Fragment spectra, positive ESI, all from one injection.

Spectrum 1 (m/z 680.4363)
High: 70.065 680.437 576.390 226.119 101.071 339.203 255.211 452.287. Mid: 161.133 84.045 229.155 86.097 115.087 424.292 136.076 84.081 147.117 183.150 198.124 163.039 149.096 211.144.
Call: Low-mass fragments fit 161.133 C12H17+, 101.071 C4H9N2O+, 86.097 C5H12N+, 84.045 C4H6NO+, 70.065 C4H8N+. Often a marker: 86.097 (leucine or isoleucine immonium), 84.045 (glutamate or glutamine fragment), 70.065 (proline immonium); isomers are possible. Eluted at 8.5 min.

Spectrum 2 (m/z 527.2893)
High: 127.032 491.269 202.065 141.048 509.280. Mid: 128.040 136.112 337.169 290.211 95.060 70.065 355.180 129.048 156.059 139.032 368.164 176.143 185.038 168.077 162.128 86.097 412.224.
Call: Precursor loses H2O to 509.280, 2 H2O to 491.269. Best ion formula, uncertain: C25H43N4O6S+. Confidence 0.53. Eluted at 8.6 min.

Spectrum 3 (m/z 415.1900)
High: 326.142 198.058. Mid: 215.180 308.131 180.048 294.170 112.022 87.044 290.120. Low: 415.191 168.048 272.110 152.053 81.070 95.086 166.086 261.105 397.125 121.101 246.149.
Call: Low-mass fragments fit 95.086 C7H11+, 87.044 C4H7O2+, 81.070 C6H9+. Formula candidates: C19H31N2O6S+ (score 0.57, explains 94%). Eluted at 8.7 min.

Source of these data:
Sample origin: Solanum lycopersicum
Acquired on: Q Exactive
Method: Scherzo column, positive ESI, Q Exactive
Extract: methanol-water (1:1)
Material: Seed
Data set: Tomato Endophyte Positive Mode
